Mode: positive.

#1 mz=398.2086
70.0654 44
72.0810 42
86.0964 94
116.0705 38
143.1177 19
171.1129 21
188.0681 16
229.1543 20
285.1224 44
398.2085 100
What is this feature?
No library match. Formula: undetermined. Low-mass fragments fit 116.0705 C5H10NO2+, 86.0964 C5H12N+, 72.0810 C4H10N+, 70.0654 C4H8N+. Possible markers: 86.0964 (leucine or isoleucine immonium), 70.0654 (proline immonium). Retention 2.6 min.

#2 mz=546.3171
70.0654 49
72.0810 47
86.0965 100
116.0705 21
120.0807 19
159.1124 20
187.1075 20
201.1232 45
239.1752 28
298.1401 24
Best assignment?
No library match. Candidate ion formulas, none certain: C29H44N3O7+ (score 0.09, explains 97%). Low-mass fragments fit 120.0807 C8H10N+, 116.0705 C5H10NO2+, 86.0965 C5H12N+, 72.0810 C4H10N+, 70.0654 C4H8N+. Possible markers: 120.0807 (phenylalanine immonium), 86.0965 (leucine or isoleucine immonium), 70.0654 (proline immonium). Retention 2.6 min.

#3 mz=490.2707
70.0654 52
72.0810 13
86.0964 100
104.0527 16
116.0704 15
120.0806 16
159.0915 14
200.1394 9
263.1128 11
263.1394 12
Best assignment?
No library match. Formula: undetermined. Low-mass fragments fit 159.0915 C10H11N2+, 120.0806 C8H10N+, 116.0704 C5H10NO2+, 86.0964 C5H12N+, 72.0810 C4H10N+, 70.0654 C4H8N+. Possible markers: 120.0806 (phenylalanine immonium), 86.0964 (leucine or isoleucine immonium), 70.0654 (proline immonium). Retention 2.6 min.

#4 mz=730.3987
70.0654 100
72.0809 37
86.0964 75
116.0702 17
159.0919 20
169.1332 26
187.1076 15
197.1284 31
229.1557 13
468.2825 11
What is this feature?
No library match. Formula: undetermined. Low-mass fragments fit 116.0702 C5H10NO2+, 86.0964 C5H12N+, 72.0809 C4H10N+, 70.0654 C4H8N+. Possible markers: 86.0964 (leucine or isoleucine immonium), 70.0654 (proline immonium). Retention 2.6 min.

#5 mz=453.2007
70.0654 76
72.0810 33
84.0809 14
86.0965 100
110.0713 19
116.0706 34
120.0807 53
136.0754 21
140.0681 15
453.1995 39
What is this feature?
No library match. Formula: undetermined. Low-mass fragments fit 120.0807 C8H10N+, 116.0706 C5H10NO2+, 86.0965 C5H12N+, 84.0809 C5H10N+, 72.0810 C4H10N+, 70.0654 C4H8N+. Possible markers: 120.0807 (phenylalanine immonium), 86.0965 (leucine or isoleucine immonium), 70.0654 (proline immonium). Retention 2.6 min.

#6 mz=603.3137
70.0654 59 C4H8N+
86.0965 100 C5H12N+
130.0650 24 C9H8N+
159.0916 66 C10H11N2+
201.1231 47 C9H17N2O3+
229.1179 24
241.1333 32 C15H17N2O+
258.1599 54 C15H20N3O+
286.1551 22 C16H20N3O2+
401.1819 27 C20H25N4O5+
Best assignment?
Ion C29H43N6O8+, likely [M+H]+ of C29H42N6O8; structure open. Retention 2.6 min.

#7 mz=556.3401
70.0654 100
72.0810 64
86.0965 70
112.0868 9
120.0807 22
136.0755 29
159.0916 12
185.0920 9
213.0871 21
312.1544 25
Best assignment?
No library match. Formula: undetermined. Low-mass fragments fit 159.0916 C10H11N2+, 120.0807 C8H10N+, 86.0965 C5H12N+, 72.0810 C4H10N+, 70.0654 C4H8N+. Possible markers: 120.0807 (phenylalanine immonium), 86.0965 (leucine or isoleucine immonium), 70.0654 (proline immonium). Retention 2.6 min.

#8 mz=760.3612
70.0654 48 C4H8N+
72.0811 29 C4H10N+
84.0445 43 C4H6NO+
86.0965 40 C5H12N+
101.0709 100 C4H9N2O+
159.0914 28 C10H11N2+
230.0767 30 C8H12N3O5+
258.1595 13 C15H20N3O+
358.1360 47
544.2137 14
What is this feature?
Ion C34H50N9O11+, likely [M+H]+ of C34H49N9O11; structure open. Likely class: Polypeptides. This scan alone may not settle the call. Retention 2.6 min.
Ranked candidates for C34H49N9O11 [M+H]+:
CC(C)C(NC(=O)C(NC(=O)C(Cc1c[nH]c2ccccc12)NC(=O)C(CCC(N)=O)NC(=O)C(CC(=O)O)NC(=O)C(N)CC(N)=O)C(C)C)C(=O)O (in silico) (0.16)
something else (0.84)

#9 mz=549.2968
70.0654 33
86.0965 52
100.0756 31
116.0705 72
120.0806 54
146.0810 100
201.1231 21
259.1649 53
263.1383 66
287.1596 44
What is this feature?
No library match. Candidate ion formulas, none certain: C29H45N2O6S+ (score 0.19, explains 97%). Low-mass fragments fit 146.0810 C6H12NO3+, 120.0806 C8H10N+, 116.0705 C5H10NO2+, 86.0965 C5H12N+, 70.0654 C4H8N+. Possible markers: 120.0806 (phenylalanine immonium), 86.0965 (leucine or isoleucine immonium), 70.0654 (proline immonium). Retention 2.6 min.

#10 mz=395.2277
70.0654 15 C4H8N+
72.0810 9 C4H10N+
86.0965 18 C5H12N+
116.0704 4 C5H10NO2+
120.0808 9 C8H10N+
162.0547 5 C9H8NO2+
222.1211 4
331.1277 7
378.1992 6
395.2267 100 C19H31N4O5+ (precursor)
Best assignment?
Tentative composition C19H31N4O5+. Retention 2.6 min.

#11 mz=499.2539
70.0654 51 C4H8N+
72.0810 53 C4H10N+
86.0965 100 C5H12N+
120.0806 34 C8H10N+
136.0756 32 C8H10NO+
177.0546 35 C10H9O3+
234.1122 19 C13H16NO3+
358.1736 17 C19H24N3O4+
455.2254 16
499.2524 69 C26H35N4O6+ (precursor)
Annotation?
Tentative composition C26H35N4O6+. Another ion of the same compound would help confirm this. Retention 2.7 min.

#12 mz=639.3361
70.0654 84 C4H8N+
86.0964 100 C5H12N+
116.0705 90 C5H10NO2+
120.0806 83 C8H10N+
136.0755 60 C8H10NO+
143.1175 26 C7H15N2O+
159.0914 68 C10H11N2+
221.1278 31 C12H17N2O2+
263.1389 48 C14H19N2O3+
295.1644 32
Which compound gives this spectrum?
Tentative composition C30H43N10O6+. Another ion of the same compound would help confirm this. Retention 2.7 min.

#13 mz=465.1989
70.0654 9 C4H8N+
72.0810 6 C4H10N+
86.0964 15 C5H12N+
110.0712 4
116.0706 2 C5H10NO2+
120.0806 10 C8H10N+
136.0757 5 C8H10NO+
201.1223 2 C9H17N2O3+
352.2212 3
465.1990 100 C24H30N2NaO6+ (precursor)
Which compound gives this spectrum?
Tentative composition C24H30N2NaO6+. Another ion of the same compound would help confirm this. Retention 2.7 min.

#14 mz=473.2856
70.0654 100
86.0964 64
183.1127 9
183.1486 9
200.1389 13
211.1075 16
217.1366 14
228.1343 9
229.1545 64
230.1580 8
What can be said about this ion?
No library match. Candidate ion formulas, none certain: C24H45N2O3S2+ (score 0.09, explains 91%). Low-mass fragments fit 86.0964 C5H12N+, 70.0654 C4H8N+. Possible markers: 86.0964 (leucine or isoleucine immonium), 70.0654 (proline immonium). Retention 2.7 min.

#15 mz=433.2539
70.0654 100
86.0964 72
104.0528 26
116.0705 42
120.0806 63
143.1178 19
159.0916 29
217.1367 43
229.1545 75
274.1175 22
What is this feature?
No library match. Formula: undetermined. Low-mass fragments fit 159.0916 C10H11N2+, 120.0806 C8H10N+, 116.0705 C5H10NO2+, 86.0964 C5H12N+, 70.0654 C4H8N+. Possible markers: 159.0916 (tryptophan immonium), 120.0806 (phenylalanine immonium), 86.0964 (leucine or isoleucine immonium). Retention 2.7 min.

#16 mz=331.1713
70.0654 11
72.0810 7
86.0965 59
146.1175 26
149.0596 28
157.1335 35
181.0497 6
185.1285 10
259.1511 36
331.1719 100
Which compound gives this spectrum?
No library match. Formula: undetermined. Low-mass fragments fit 86.0965 C5H12N+, 72.0810 C4H10N+, 70.0654 C4H8N+. Possible markers: 86.0965 (leucine or isoleucine immonium), 70.0654 (proline immonium). Retention 2.7 min.

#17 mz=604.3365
70.0654 77 C4H8N+
72.0810 26 C4H10N+
86.0965 29 C5H12N+
120.0807 39 C8H10N+
132.1018 16 C6H14NO2+
209.0922 8 C10H13N2O3+
219.1491 25 C13H19N2O+
229.1545 100 C11H21N2O3+
230.1581 12
247.1439 14 C14H19N2O2+
Best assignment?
Ion C30H46N5O8+, likely [M+H]+ of C30H45N5O8; structure open. Retention 2.7 min.

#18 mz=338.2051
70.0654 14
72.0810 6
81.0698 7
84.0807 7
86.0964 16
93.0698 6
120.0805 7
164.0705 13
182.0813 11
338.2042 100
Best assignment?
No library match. Candidate ion formulas, none certain: C17H28N3O4+ (score 0.12, explains 100%). Low-mass fragments fit 120.0805 C8H10N+, 93.0698 C7H9+, 86.0964 C5H12N+, 84.0807 C5H10N+, 81.0698 C6H9+, 72.0810 C4H10N+, 70.0654 C4H8N+. Possible markers: 120.0805 (phenylalanine immonium), 86.0964 (leucine or isoleucine immonium), 84.0807 (lysine or pipecolate immonium). Retention 2.7 min.

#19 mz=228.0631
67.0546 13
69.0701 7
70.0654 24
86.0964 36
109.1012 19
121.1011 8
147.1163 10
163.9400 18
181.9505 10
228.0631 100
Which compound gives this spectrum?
Probably not a sample metabolite as such: iron adduct ion, FeC4H18N3O4+. This scan alone may not settle the call. Retention 2.7 min.

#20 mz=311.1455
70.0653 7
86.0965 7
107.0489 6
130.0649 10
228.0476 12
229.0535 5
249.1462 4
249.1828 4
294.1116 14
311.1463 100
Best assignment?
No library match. Formula: undetermined. Low-mass fragments fit 86.0965 C5H12N+, 70.0653 C4H8N+. Possible markers: 86.0965 (leucine or isoleucine immonium), 70.0653 (proline immonium). Retention 2.7 min.

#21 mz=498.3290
70.0654 100 C4H8N+
72.0810 51 C4H10N+
86.0964 71 C5H12N+
116.0706 26 C5H10NO2+
120.0807 38 C8H10N+
136.0755 30 C8H10NO+
171.1128 34 C8H15N2O2+
215.1389 41 C10H19N2O3+
229.1543 49 C11H21N2O3+
270.1809 38 C13H24N3O3+
What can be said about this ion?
Tentative composition C24H44N5O6+. Retention 2.7 min.

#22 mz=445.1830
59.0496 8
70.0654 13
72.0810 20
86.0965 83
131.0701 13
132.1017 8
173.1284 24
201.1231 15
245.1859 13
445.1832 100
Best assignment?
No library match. Formula: undetermined. Low-mass fragments fit 86.0965 C5H12N+, 72.0810 C4H10N+, 70.0654 C4H8N+, 59.0496 C3H7O+. Possible markers: 86.0965 (leucine or isoleucine immonium), 70.0654 (proline immonium). Retention 2.7 min.

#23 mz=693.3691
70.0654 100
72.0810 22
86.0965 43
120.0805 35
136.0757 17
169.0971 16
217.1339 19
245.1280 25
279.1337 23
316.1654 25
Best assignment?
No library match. Formula: undetermined. Low-mass fragments fit 120.0805 C8H10N+, 86.0965 C5H12N+, 72.0810 C4H10N+, 70.0654 C4H8N+. Possible markers: 120.0805 (phenylalanine immonium), 86.0965 (leucine or isoleucine immonium), 70.0654 (proline immonium). Retention 2.8 min.

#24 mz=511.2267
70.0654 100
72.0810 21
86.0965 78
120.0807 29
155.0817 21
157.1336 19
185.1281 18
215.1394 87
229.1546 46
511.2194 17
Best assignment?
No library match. Formula: undetermined. Low-mass fragments fit 157.1336 C8H17N2O+, 120.0807 C8H10N+, 86.0965 C5H12N+, 72.0810 C4H10N+, 70.0654 C4H8N+. Possible markers: 120.0807 (phenylalanine immonium), 70.0654 (proline immonium). Retention 2.8 min.

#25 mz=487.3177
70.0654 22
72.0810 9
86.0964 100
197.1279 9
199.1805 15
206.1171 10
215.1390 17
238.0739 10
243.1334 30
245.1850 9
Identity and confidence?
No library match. Candidate ion formulas, none certain: C25H47N2O5S+ (score 0.11, explains 97%). Low-mass fragments fit 86.0964 C5H12N+, 72.0810 C4H10N+, 70.0654 C4H8N+. Possible markers: 86.0964 (leucine or isoleucine immonium), 70.0654 (proline immonium). Retention 2.8 min.

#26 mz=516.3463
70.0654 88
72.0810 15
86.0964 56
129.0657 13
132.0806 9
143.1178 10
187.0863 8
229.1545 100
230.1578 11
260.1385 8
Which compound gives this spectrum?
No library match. Candidate ion formulas, none certain: C26H50N3O5S+ (score 0.15, explains 94%). Low-mass fragments fit 132.0806 C9H10N+, 129.0657 C5H9N2O2+, 86.0964 C5H12N+, 72.0810 C4H10N+, 70.0654 C4H8N+. Possible markers: 86.0964 (leucine or isoleucine immonium), 70.0654 (proline immonium). Retention 2.8 min.

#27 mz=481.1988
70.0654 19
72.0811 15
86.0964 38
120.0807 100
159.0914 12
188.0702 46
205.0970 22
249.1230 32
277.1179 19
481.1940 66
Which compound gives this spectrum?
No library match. Candidate ion formulas, none certain: C23H33N2O7S+ (score 0.09, explains 96%). Low-mass fragments fit 159.0914 C10H11N2+, 120.0807 C8H10N+, 86.0964 C5H12N+, 72.0811 C4H10N+, 70.0654 C4H8N+. Possible markers: 120.0807 (phenylalanine immonium), 86.0964 (leucine or isoleucine immonium), 70.0654 (proline immonium). Retention 2.8 min.

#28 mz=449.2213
70.0654 29 C4H8N+
72.0810 61 C4H10N+
86.0965 100 C5H12N+
120.0807 67 C8H10N+
157.1334 27 C8H17N2O+
159.0917 27 C10H11N2+
185.1284 29 C9H17N2O2+
199.1804 17 C11H23N2O+
223.1080 20 C11H15N2O3+
272.1752 30 C16H22N3O+
Identity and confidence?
Tentatively CSCCC(NC(=O)C(Cc1c[nH]c2ccccc12)NC(=O)C(N)CC(C)C)C(=O)O or a related isomer (C22H32N4O4S, [M+H]+). Retention 2.8 min.

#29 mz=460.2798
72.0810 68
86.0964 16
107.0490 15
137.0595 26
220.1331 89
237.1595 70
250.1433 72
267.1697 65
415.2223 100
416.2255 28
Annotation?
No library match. Candidate ion formulas, none certain: C25H38N3O5+ (score 0.21, explains 86%). Neutral losses: C2H7N to 415.2223. Low-mass fragments fit 86.0964 C5H12N+, 72.0810 C4H10N+. Possible markers: 86.0964 (leucine or isoleucine immonium). Retention 2.8 min.

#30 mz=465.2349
70.0654 14 C4H8N+
72.0809 6 C4H10N+
86.0964 16 C5H12N+
110.0712 6
116.0706 4 C5H10NO2+
120.0807 6 C8H10N+
156.0772 4 C9H11NNa+
159.0920 5 C10H11N2+
229.1542 3 C11H21N2O3+
465.2353 100 C25H34N2NaO5+ (precursor)
What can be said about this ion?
Tentative composition C25H34N2NaO5+. Another ion of the same compound would help confirm this. Retention 2.8 min.

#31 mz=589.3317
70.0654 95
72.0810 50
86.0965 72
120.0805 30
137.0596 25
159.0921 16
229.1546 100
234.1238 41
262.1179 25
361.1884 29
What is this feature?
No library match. Formula: undetermined. Low-mass fragments fit 120.0805 C8H10N+, 86.0965 C5H12N+, 72.0810 C4H10N+, 70.0654 C4H8N+. Possible markers: 120.0805 (phenylalanine immonium), 86.0965 (leucine or isoleucine immonium), 70.0654 (proline immonium). Retention 2.8 min.

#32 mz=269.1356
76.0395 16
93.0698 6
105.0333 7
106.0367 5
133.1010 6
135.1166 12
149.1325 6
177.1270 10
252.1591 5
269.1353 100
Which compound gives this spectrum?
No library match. Formula: undetermined. Low-mass fragments fit 133.1010 C10H13+, 93.0698 C7H9+, 76.0395 C2H6NO2+. Retention 2.8 min.

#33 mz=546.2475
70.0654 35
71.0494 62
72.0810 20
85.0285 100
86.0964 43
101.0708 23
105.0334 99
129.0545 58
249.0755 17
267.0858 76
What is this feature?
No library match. Formula: undetermined. Low-mass fragments fit 101.0708 C4H9N2O+, 86.0964 C5H12N+, 85.0285 C4H5O2+, 72.0810 C4H10N+, 71.0494 C4H7O+, 70.0654 C4H8N+. Possible markers: 86.0964 (leucine or isoleucine immonium), 70.0654 (proline immonium). Retention 2.8 min.

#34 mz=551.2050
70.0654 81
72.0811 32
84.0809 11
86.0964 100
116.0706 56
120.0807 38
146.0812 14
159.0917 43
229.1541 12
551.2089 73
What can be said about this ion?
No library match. Candidate ion formulas, none certain: C26H35N2O9S+ (score 0.09, explains 100%). Low-mass fragments fit 159.0917 C10H11N2+, 146.0812 C6H12NO3+, 120.0807 C8H10N+, 116.0706 C5H10NO2+, 86.0964 C5H12N+, 84.0809 C5H10N+, 72.0811 C4H10N+, 70.0654 C4H8N+. Possible markers: 159.0917 (tryptophan immonium), 120.0807 (phenylalanine immonium), 86.0964 (leucine or isoleucine immonium). Retention 2.8 min.

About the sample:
Source: Mus musculus
MS platform: Q Exactive
Strain: C57BL/6N
Method: C18 UHPLC, Q Exactive, positive mode
Material: feces
Study: Mouse Sleep Disruption Study and Intervation
MassIVE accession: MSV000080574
